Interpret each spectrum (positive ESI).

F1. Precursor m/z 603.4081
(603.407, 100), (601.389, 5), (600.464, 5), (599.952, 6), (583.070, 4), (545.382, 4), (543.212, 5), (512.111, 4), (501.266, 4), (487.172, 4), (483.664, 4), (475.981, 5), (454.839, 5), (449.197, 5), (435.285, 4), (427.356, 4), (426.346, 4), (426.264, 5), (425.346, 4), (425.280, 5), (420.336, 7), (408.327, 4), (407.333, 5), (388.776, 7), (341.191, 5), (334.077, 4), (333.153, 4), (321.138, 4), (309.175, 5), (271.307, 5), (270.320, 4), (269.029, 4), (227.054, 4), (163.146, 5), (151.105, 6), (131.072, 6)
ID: Tentative composition C30H60NaO10+. Another ion of the same compound would help confirm this. Eluted at 405 s.

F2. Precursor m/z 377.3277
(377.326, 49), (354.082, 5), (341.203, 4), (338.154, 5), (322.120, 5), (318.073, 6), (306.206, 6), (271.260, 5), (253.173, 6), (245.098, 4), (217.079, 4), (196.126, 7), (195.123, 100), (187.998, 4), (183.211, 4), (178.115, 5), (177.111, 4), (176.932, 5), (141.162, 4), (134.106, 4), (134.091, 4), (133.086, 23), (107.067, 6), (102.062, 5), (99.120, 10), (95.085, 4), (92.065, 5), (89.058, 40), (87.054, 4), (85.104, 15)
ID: Tentative composition C21H45O5+. This scan alone may not settle the call. Eluted at 397 s.
Chance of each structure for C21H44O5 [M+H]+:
2-[2-[2-(2-tridecoxyethoxy)ethoxy]ethoxy]ethanol, CCCCCCCCCCCCCOCCOCCOCCOCCO: 0.24
other: 0.76
Assigned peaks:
377.326: C21H45O5+ precursor
195.123: C8H19O5+
183.211: C13H27+
95.085: C7H11+

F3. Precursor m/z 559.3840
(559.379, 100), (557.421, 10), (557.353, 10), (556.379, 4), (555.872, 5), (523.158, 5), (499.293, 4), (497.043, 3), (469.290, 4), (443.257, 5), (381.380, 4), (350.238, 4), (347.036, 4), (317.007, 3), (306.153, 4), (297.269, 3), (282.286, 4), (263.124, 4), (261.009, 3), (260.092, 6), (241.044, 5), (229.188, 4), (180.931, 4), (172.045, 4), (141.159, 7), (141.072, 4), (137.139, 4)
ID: Tentative composition C28H56NaO9+. This scan alone may not settle the call. Eluted at 406 s.

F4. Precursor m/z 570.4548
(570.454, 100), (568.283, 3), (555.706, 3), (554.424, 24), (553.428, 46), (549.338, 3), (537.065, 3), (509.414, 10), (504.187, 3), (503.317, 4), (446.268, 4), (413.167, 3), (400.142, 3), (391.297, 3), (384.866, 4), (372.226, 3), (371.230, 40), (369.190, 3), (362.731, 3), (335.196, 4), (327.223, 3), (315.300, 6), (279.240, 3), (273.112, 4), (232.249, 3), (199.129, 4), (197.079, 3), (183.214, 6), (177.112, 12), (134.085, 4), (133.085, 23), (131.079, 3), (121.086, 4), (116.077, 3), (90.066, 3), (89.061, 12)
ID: Tentative composition C33H64NO4S+. Eluted at 399 s.
Assigned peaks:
570.454: C33H64NO4S+ precursor
554.424: C32H60NO4S+ loss of CH4
553.428: C33H61O4S+ loss of NH3
121.086: C5H13O3+

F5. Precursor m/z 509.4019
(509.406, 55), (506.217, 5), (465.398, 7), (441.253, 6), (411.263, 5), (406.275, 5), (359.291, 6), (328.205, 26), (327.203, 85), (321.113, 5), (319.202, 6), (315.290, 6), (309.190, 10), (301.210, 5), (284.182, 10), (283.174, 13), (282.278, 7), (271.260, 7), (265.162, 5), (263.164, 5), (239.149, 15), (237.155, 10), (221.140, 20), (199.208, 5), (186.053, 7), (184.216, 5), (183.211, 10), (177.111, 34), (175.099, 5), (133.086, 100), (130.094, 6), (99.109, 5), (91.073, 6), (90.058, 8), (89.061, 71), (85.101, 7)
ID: Tentative composition C27H57O8+. This scan alone may not settle the call. Eluted at 400 s.

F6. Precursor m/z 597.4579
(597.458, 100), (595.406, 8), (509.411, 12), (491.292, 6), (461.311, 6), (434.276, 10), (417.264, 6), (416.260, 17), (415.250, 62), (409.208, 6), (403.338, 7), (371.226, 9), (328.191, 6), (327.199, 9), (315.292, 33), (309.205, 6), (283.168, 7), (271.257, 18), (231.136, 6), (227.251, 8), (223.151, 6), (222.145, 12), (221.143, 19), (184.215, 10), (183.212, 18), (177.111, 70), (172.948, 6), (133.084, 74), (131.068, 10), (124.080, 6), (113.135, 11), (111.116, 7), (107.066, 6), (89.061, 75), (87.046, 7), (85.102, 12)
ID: Tentative composition C31H65O10+. Eluted at 399 s.

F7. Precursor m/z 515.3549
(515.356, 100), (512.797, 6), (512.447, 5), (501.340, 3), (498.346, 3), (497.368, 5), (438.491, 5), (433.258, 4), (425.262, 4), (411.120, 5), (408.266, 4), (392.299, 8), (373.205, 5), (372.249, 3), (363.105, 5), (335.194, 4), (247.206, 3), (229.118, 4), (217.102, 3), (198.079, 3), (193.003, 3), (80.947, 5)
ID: Tentative composition C26H52NaO8+. This scan alone may not settle the call. Eluted at 406 s.

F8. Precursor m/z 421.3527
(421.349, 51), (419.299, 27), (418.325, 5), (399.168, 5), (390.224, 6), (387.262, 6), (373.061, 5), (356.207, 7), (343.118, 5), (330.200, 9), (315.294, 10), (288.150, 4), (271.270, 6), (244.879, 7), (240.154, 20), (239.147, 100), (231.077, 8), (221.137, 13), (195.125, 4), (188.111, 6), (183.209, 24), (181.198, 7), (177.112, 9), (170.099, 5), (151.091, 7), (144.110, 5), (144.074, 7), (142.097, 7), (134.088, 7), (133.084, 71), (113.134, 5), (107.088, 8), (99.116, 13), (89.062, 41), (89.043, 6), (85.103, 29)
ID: Composition C23H49O6+; not identified further. This scan alone may not settle the call. Eluted at 396 s.

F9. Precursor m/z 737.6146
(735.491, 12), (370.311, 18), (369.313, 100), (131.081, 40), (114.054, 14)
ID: Tentative composition C42H81N4O6+. Eluted at 403 s.
Assigned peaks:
370.311: C25H40NO+
131.081: C5H11N2O2+
114.054: C5H8NO2+

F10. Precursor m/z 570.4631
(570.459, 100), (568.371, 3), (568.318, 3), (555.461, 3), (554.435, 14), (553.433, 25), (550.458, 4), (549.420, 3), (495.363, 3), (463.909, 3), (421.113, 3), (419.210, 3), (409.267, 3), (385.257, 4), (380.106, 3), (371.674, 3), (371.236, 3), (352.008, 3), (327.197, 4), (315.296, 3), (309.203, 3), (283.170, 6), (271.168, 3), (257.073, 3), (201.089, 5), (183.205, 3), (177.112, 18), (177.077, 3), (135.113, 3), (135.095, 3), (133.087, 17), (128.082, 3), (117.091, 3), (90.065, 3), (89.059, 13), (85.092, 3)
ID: Precursor loses HF to 550.458. By mass alone: 135.113 C5H15N2O2+, 128.082 C5H10N3O+, 117.091 C6H13O2+. Eluted at 400 s.

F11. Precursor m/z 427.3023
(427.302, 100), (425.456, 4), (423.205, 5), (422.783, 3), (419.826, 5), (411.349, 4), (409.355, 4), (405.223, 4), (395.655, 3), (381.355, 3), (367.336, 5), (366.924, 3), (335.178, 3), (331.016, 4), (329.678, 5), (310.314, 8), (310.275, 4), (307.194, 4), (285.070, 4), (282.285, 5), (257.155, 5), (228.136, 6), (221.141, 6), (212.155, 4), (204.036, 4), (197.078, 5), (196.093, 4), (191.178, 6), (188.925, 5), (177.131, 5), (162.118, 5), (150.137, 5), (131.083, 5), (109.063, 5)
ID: Tentative composition C22H44NaO6+. Another ion of the same compound would help confirm this. Eluted at 410 s.

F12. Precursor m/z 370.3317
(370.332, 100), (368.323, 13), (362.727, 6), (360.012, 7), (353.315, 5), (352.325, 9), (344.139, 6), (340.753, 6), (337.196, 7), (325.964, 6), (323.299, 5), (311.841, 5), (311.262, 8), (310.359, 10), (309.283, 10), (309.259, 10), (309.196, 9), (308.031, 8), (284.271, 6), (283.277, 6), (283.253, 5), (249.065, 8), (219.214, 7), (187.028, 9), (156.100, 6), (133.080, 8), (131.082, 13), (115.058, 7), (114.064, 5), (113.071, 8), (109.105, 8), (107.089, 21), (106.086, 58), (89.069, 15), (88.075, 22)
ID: Composition C22H44NO3+; not identified further. Eluted at 398 s.

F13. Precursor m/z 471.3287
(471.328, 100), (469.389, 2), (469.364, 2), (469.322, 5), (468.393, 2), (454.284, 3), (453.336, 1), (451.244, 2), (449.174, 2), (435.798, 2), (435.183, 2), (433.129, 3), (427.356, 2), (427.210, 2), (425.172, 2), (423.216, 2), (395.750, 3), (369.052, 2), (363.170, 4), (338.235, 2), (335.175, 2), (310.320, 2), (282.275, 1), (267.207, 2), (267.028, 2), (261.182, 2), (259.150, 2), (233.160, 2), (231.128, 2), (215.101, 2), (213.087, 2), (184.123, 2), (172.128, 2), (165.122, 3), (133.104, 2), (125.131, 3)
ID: Composition C24H48NaO7+; not identified further. Another ion of the same compound would help confirm this. Eluted at 408 s.

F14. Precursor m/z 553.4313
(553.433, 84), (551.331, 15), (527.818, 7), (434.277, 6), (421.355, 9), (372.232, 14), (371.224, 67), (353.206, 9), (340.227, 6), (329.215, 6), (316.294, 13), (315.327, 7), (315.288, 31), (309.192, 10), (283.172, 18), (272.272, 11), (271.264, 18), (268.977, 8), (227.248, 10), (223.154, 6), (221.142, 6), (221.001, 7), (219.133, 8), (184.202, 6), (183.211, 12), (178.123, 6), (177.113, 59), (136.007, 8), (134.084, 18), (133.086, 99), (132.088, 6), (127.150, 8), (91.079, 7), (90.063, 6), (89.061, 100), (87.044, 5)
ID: Tentative composition C29H61O9+. This scan alone may not settle the call. Eluted at 399 s.

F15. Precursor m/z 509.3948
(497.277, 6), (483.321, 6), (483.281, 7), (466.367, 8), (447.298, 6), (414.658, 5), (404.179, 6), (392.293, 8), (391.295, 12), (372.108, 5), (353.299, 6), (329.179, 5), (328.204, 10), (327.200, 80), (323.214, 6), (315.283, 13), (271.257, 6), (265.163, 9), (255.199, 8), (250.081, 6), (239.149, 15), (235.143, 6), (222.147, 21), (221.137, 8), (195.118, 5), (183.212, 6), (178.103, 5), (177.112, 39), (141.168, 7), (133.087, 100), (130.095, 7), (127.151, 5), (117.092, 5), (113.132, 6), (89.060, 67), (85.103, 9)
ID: By mass alone: 113.132 C8H17+, 89.060 C4H9O2+. Possible markers: 89.060 (polyethylene glycol unit). Eluted at 401 s.

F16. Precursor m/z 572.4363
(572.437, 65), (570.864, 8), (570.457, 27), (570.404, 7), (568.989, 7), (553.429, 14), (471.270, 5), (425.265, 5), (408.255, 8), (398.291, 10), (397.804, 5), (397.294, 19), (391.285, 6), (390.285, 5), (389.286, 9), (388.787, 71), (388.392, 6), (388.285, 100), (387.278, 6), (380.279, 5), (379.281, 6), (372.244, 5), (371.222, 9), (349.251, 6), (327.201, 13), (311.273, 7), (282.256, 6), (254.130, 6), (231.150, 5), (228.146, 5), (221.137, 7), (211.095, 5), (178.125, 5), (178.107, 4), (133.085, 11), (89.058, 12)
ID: Tentative composition C28H62NO10+. The call may need more than this one scan. Some main peaks are unassigned, so the spectrum may be mixed. Eluted at 403 s.
